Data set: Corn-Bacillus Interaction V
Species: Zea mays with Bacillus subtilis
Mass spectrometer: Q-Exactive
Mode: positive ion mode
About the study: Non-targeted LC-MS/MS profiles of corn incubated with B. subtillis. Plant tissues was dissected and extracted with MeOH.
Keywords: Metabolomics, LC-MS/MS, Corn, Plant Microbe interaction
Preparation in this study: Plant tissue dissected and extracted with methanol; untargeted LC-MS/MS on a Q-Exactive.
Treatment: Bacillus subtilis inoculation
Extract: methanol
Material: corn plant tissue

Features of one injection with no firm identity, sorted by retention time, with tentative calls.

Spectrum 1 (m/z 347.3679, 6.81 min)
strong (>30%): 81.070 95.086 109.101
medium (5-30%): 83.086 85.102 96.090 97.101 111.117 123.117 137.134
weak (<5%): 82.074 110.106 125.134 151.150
Tentative composition C25H47+.
Fragment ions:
81.070 = C6H9+
83.086 = C6H11+
85.102 = C6H13+
95.086 = C7H11+
97.101 = C7H13+
109.101 = C8H13+
111.117 = C8H15+
123.117 = C9H15+

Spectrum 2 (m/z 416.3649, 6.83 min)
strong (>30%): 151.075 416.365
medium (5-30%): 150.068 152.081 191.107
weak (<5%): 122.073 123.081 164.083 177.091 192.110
Ranked ion formulas (unconfirmed): C24H51NO2P+ (score 0.15, explains 85%).

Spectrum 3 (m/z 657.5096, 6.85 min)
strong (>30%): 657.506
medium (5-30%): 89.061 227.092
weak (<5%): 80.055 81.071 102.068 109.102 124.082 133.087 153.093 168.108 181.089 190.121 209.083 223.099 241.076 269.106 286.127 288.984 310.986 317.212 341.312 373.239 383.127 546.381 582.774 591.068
Tentative composition C39H70NaO6+. This scan alone may not settle the call.

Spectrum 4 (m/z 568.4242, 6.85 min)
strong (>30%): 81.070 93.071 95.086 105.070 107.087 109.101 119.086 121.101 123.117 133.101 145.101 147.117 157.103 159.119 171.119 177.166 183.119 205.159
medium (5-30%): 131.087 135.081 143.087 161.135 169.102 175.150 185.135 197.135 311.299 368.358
By mass alone: 147.117 C11H15+, 145.101 C11H13+, 133.101 C10H13+, 123.117 C9H15+, 119.086 C9H11+, 109.101 C8H13+, 105.070 C8H9+, 95.086 C7H11+, 81.070 C6H9+.

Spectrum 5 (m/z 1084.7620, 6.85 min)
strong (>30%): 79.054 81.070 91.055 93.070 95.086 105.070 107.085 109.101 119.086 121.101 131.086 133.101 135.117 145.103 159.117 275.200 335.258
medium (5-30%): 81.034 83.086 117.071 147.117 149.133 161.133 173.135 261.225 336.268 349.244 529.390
By mass alone: 161.133 C12H17+, 159.117 C12H15+, 149.133 C11H17+, 147.117 C11H15+, 135.117 C10H15+, 133.101 C10H13+, 131.086 C10H11+, 119.086 C9H11+, 109.101 C8H13+, 107.085 C8H11+, 105.070 C8H9+, 95.086 C7H11+, 93.070 C7H9+, 81.070 C6H9+, 79.054 C6H7+.

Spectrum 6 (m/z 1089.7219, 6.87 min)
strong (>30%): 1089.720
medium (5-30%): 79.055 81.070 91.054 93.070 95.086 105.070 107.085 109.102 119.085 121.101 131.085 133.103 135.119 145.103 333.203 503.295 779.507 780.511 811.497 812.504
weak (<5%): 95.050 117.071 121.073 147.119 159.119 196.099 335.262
By mass alone: 131.085 C10H11+, 119.085 C9H11+, 107.085 C8H11+, 105.070 C8H9+, 95.086 C7H11+, 93.070 C7H9+, 91.054 C7H7+, 81.070 C6H9+, 79.055 C6H7+.

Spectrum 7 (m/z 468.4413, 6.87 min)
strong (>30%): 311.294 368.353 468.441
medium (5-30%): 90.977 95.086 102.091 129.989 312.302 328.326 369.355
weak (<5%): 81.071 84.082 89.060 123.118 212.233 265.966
[M+H]+ of C29H57NO3; a weak lead is CCCCCCCCCCCCCCCCCC(=O)OCCN1C(C)(C)CC(O)CC1(C)C or something close to it. Class: Fatty Acyls.
Structure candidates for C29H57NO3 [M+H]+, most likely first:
CCCCCCCCCCCCCCCCCC(=O)OCCN1C(C)(C)CC(O)CC1(C)C, p=61%
something else, p=39%
Fragment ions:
84.082 = C5H10N+
95.086 = C7H11+
102.091 = C5H12NO+
123.118 = C9H15+
311.294 = C20H39O2+
368.353 = C23H46NO2+
468.441 = C29H58NO3+ precursor

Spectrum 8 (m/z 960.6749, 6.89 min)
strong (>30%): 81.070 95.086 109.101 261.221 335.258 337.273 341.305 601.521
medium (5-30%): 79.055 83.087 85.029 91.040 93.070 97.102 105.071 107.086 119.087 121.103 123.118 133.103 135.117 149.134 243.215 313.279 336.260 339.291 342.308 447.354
By mass alone: 135.117 C10H15+, 109.101 C8H13+, 107.086 C8H11+, 95.086 C7H11+, 93.070 C7H9+, 81.070 C6H9+, 79.055 C6H7+.

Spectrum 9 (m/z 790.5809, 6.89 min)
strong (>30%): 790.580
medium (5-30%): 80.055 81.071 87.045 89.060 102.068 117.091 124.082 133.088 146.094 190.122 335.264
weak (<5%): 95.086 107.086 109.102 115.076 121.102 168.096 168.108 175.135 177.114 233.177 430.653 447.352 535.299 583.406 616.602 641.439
Tentatively the lipid HexCer 38:3;O3 (C44H81NO9, [M+Na]+). This ion alone may not settle the call.
Fragment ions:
81.071 = C6H9+
87.045 = C4H7O2+
95.086 = C7H11+
107.086 = C8H11+
109.102 = C8H13+
115.076 = C6H11O2+
117.091 = C6H13O2+
146.094 = C8H13NNa+
175.135 = C12H17N+•
190.122 = C12H16NO+
233.177 = C15H23NO+•
790.580 = C44H81NNaO9+ precursor

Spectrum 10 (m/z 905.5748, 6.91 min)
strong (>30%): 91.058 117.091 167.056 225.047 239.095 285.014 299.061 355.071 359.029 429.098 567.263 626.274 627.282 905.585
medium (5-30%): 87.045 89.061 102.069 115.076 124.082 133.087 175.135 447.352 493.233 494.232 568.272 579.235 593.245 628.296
By mass alone: 117.091 C6H13O2+, 115.076 C6H11O2+, 89.061 C4H9O2+, 87.045 C4H7O2+.

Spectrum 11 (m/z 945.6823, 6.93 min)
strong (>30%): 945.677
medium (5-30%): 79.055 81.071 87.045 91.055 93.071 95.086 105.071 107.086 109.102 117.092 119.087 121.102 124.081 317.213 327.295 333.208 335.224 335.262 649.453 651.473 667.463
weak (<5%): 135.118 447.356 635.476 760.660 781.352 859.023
By mass alone: 109.102 C8H13+, 107.086 C8H11+, 91.055 C7H7+, 87.045 C4H7O2+.

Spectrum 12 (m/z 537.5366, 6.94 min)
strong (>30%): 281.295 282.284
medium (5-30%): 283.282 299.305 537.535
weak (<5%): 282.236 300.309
Tentative composition C34H69N2O2+. This scan alone may not settle the call. Some main peaks are unassigned, so the spectrum may be mixed.

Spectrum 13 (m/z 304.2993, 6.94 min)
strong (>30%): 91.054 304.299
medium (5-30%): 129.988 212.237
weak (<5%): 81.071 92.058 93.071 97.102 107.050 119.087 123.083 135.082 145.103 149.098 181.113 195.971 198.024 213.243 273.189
[M]+ of C21H38N: Benzododecinium, CCCCCCCCCCCC[N+](C)(C)Cc1ccccc1, or an isomer much like it. Class: Benzene and substituted derivatives. This scan alone may not settle the call.
Structure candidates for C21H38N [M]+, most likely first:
Benzododecinium, CCCCCCCCCCCC[N+](C)(C)Cc1ccccc1, p=90%
something else, p=10%
Fragment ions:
91.054 = C7H7+
212.237 = C14H30N+
304.299 = C21H38N+ precursor

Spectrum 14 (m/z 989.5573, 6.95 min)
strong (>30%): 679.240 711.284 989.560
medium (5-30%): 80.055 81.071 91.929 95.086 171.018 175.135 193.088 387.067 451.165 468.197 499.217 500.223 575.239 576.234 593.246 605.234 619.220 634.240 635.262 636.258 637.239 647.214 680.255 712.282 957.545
By mass alone: 95.086 C7H11+.
